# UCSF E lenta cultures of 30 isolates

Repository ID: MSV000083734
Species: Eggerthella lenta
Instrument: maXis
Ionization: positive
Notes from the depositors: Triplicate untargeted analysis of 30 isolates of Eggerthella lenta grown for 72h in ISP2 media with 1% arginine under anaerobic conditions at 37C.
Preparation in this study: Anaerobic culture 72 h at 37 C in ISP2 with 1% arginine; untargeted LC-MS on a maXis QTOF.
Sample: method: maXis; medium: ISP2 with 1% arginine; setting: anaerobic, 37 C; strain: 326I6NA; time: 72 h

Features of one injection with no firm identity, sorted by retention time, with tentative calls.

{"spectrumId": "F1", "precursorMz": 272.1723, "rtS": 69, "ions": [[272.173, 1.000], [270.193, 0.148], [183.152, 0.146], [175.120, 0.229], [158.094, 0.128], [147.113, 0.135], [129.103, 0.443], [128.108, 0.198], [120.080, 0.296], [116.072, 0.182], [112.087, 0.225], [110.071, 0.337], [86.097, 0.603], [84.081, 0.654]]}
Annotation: Ion C11H22N5O3+, likely [M+H]+ of C11H21N5O3; structure open. Estimated probability 0.81.
Peaks:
- 84.081 C5H10N+
- 86.097 C5H12N+
- 110.071 C5H8N3+
- 112.087 C5H10N3+
- 116.072 C5H10NO2+
- 120.080 C8H10N+
- 128.108 C7H14NO+
- 129.103 C6H13N2O+
- 147.113 C6H15N2O2+
- 158.094 C6H12N3O2+
- 272.173 precursor

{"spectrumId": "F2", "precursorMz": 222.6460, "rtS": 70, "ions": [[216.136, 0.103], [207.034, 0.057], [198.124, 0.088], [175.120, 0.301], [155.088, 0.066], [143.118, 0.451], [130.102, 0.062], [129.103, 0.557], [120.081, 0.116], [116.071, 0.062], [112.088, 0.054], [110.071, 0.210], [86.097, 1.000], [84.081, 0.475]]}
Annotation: Unknown.

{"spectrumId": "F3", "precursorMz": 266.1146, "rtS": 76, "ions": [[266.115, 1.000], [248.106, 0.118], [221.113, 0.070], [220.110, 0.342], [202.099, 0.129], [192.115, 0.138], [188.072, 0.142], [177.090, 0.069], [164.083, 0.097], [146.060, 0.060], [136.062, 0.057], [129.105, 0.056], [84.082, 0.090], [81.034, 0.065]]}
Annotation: Ion C12H16N3O4+, likely [M+H]+ of C12H15N3O4; structure open. A better scan would help confirm this. Estimated probability 0.83.
Peaks:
- 81.034 C5H5O+
- 84.082 C5H10N+
- 136.062 C7H8N2O+•
- 146.060 C9H8NO+
- 177.090 C9H11N3O+•
- 202.099 C11H12N3O+
- 220.110 C11H14N3O2+
- 266.115 precursor

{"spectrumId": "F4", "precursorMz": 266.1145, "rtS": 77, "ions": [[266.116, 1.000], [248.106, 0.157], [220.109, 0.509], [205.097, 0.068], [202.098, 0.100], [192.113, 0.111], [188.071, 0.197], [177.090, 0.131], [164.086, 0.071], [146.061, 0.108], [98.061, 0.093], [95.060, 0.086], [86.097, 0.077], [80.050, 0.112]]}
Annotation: Ion C12H16N3O4+, likely [M+H]+ of C12H15N3O4; structure open. A better scan would help confirm this. Estimated probability 0.83.
Peaks:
- 80.050 C5H6N+
- 86.097 C5H12N+
- 95.060 C5H7N2+
- 98.061 C5H8NO+
- 146.061 C9H8NO+
- 177.090 C9H11N3O+•
- 188.071 C11H10NO2+
- 192.113 C10H14N3O+
- 202.098 C11H12N3O+
- 205.097 C11H13N2O2+
- 220.109 C11H14N3O2+
- 266.116 precursor

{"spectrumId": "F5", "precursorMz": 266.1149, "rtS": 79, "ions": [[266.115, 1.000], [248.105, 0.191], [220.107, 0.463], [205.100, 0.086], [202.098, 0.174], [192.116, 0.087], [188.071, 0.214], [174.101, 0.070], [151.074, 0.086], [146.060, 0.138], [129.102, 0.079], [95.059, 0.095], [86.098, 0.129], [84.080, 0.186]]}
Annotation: Ion C12H16N3O4+, likely [M+H]+ of C12H15N3O4; structure open. A better scan would help confirm this. Estimated probability 0.81.
Peaks:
- 84.080 C5H10N+
- 129.102 C6H13N2O+
- 146.060 C9H8NO+
- 151.074 C7H9N3O+•
- 188.071 C11H10NO2+
- 202.098 C11H12N3O+
- 220.107 C11H14N3O2+
- 266.115 precursor

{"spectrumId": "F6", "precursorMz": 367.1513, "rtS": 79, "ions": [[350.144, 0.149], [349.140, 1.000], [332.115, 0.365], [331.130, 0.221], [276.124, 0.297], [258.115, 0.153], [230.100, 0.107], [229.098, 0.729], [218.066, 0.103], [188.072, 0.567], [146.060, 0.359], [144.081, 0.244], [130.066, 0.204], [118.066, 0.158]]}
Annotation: Likely 1-beta-D-Glucopyranosyl-L-tryptophan, NC(Cc1cn(C2OC(CO)C(O)C(O)C2O)c2ccccc12)C(=O)O or a close isomer (C17H22N2O7, [M+H]+). Estimated probability 0.83.
Possible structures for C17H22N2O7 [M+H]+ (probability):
- Tryptophan 2-C-mannoside, NC(Cc1c(C2OC(CO)C(O)C(O)C2O)[nH]c2ccccc12)C(=O)O 30%
- 1-beta-D-Glucopyranosyl-L-tryptophan, NC(Cc1cn(C2OC(CO)C(O)C(O)C2O)c2ccccc12)C(=O)O 22%
- O=C(O)C1Cc2c([nH]c3ccccc23)C(C(O)C(O)C(O)C(O)CO)N1 3%
- not listed 45%
Peaks:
- 130.066 C9H8N+
- 144.081 C10H10N+
- 146.060 C9H8NO+
- 188.072 C11H10NO2+
- 218.066 C8H12NO6+
- 229.098 C13H13N2O2+
- 258.115 C15H16NO3+
- 276.124 C15H18NO4+
- 331.130 C17H19N2O5+
- 332.115 C17H18NO6+
- 349.140 C17H21N2O6+

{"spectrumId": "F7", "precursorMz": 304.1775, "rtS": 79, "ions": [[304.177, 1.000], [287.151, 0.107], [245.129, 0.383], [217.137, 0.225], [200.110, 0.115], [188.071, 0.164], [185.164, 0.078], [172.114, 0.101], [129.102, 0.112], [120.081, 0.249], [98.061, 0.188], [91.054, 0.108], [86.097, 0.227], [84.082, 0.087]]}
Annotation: Likely N=C(N)NCCCC1NC(=O)C(Cc2ccccc2)NC1=O or a close isomer (C15H21N5O2, [M+H]+). Class: Carboxylic acids and derivatives. A better scan would help confirm this. Estimated probability 0.72.
Possible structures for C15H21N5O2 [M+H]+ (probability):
- N=C(N)NCCCC1NC(=O)C(Cc2ccccc2)NC1=O 72%
- not listed 28%
Peaks:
- 84.082 C5H10N+
- 86.097 C5H12N+
- 91.054 C7H7+
- 98.061 C5H8NO+
- 120.081 C8H10N+
- 129.102 C6H13N2O+
- 188.071 C11H10NO2+
- 245.129 C14H17N2O2+
- 287.151 C15H19N4O2+
- 304.177 precursor

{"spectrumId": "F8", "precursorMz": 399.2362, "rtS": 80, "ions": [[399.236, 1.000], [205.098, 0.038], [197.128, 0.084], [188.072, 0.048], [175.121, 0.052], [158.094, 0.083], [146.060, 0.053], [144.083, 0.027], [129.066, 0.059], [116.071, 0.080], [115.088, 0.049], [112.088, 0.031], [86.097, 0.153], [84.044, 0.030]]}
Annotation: Likely Pyroglutamylisoleucylarginine, CCC(C)C(NC(=O)C1CCC(=O)N1)C(=O)NC(CCCN=C(N)N)C(=O)O or a close isomer (C17H30N6O5, [M+H]+). Class: Polypeptides. Estimated probability 0.79.
Possible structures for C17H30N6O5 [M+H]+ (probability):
- CC(C)CC(NC(=O)C1CCC(=O)N1)C(=O)NC(CCCN=C(N)N)C(=O)O 13%
- Pyroglutamylisoleucylarginine, CCC(C)C(NC(=O)C1CCC(=O)N1)C(=O)NC(CCCN=C(N)N)C(=O)O 8%
- not listed 79%
Peaks:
- 84.044 C4H6NO+
- 86.097 C5H12N+
- 112.088 C5H10N3+
- 115.088 C5H11N2O+
- 116.071 C5H10NO2+
- 129.066 C5H9N2O2+
- 146.060 C9H8NO+
- 197.128 C10H17N2O2+
- 205.098 C11H13N2O2+
- 399.236 precursor

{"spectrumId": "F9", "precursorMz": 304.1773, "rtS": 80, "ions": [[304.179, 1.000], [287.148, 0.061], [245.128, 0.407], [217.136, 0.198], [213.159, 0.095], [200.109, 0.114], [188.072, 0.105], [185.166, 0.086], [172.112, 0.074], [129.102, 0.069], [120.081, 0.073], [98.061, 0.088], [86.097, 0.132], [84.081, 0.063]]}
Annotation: Tentatively N=C(N)NCCCC1NC(=O)C(Cc2ccccc2)NC1=O or a related isomer (C15H21N5O2, [M+H]+). Estimated probability 0.70.
Possible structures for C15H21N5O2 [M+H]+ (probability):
- N=C(N)NCCCC1NC(=O)C(Cc2ccccc2)NC1=O 70%
- not listed 30%
Peaks:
- 84.081 C5H10N+
- 86.097 C5H12N+
- 98.061 C5H8NO+
- 120.081 C8H10N+
- 129.102 C6H13N2O+
- 172.112 C12H14N+
- 188.072 C11H10NO2+
- 304.179 precursor

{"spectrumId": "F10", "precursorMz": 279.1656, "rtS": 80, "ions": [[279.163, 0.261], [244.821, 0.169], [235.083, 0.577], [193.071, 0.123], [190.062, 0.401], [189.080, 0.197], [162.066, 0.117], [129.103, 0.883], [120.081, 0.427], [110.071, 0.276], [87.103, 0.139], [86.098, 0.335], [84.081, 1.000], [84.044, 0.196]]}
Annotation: Low-mass fragments fit 120.081 C8H10N+, 84.081 C5H10N+, 84.044 C4H6NO+.

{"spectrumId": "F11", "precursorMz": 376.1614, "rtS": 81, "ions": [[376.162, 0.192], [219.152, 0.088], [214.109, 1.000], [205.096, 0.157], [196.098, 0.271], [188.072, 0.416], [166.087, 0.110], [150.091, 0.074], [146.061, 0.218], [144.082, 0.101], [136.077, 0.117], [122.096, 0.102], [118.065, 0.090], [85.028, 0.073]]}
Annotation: Mass differences fit C6H10O5 to 214.109, C6H12O6 to 196.098. Low-mass fragments fit 144.082 C10H10N+, 136.077 C8H10NO+, 122.096 C8H12N+, 118.065 C8H8N+.

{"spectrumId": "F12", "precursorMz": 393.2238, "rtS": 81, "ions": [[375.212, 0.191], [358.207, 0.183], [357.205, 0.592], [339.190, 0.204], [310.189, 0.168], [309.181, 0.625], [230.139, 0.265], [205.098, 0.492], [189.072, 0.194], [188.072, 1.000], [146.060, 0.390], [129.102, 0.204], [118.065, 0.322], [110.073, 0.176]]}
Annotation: Best ion formula, uncertain: C17H33N2O8+. A better scan would help confirm this. Estimated probability 0.79.
Peaks:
- 118.065 C8H8N+
- 129.102 C6H13N2O+
- 146.060 C9H8NO+
- 188.072 C11H10NO2+
- 205.098 C11H13N2O2+
- 230.139 C11H20NO4+
- 309.181 C16H25N2O4+
- 310.189 C16H26N2O4+•
- 339.190 C17H27N2O5+
- 357.205 C17H29N2O6+
- 375.212 C17H31N2O7+

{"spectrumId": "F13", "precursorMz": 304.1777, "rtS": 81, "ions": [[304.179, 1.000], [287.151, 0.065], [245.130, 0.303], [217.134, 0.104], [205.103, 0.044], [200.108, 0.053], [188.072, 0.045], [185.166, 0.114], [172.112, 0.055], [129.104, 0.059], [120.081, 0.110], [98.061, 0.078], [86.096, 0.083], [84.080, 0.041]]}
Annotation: Likely N=C(N)NCCCC1NC(=O)C(Cc2ccccc2)NC1=O or a close isomer (C15H21N5O2, [M+H]+). Class: Carboxylic acids and derivatives. Estimated probability 0.72.
Possible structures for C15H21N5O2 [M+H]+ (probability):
- N=C(N)NCCCC1NC(=O)C(Cc2ccccc2)NC1=O 72%
- not listed 28%
Peaks:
- 84.080 C5H10N+
- 86.096 C5H12N+
- 98.061 C5H8NO+
- 120.081 C8H10N+
- 129.104 C6H13N2O+
- 172.112 C12H14N+
- 188.072 C11H10NO2+
- 200.108 C13H14NO+
- 217.134 C13H17N2O+
- 245.130 C14H17N2O2+
- 287.151 C15H19N4O2+
- 304.179 precursor

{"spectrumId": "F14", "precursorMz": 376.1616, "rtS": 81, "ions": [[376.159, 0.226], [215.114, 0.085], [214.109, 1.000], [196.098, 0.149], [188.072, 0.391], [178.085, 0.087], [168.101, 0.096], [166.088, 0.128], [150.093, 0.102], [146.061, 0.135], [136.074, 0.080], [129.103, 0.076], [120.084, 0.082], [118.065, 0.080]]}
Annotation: Mass differences fit C6H10O5 to 214.109, C6H12O6 to 196.098. Low-mass fragments fit 166.088 C9H12NO2+, 129.103 C6H13N2O+, 118.065 C8H8N+.

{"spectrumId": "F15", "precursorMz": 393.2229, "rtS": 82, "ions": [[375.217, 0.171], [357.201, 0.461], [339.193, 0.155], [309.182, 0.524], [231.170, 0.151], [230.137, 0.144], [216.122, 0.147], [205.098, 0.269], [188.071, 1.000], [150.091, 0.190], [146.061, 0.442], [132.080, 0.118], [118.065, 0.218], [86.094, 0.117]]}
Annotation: Best ion formula, uncertain: C17H33N2O8+. A better scan would help confirm this. Estimated probability 0.79.
Peaks:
- 118.065 C8H8N+
- 146.061 C9H8NO+
- 150.091 C9H12NO+
- 188.071 C11H10NO2+
- 205.098 C11H13N2O2+
- 216.122 C10H18NO4+
- 231.170 C11H23N2O3+
- 309.182 C16H25N2O4+
- 339.193 C17H27N2O5+
- 357.201 C17H29N2O6+
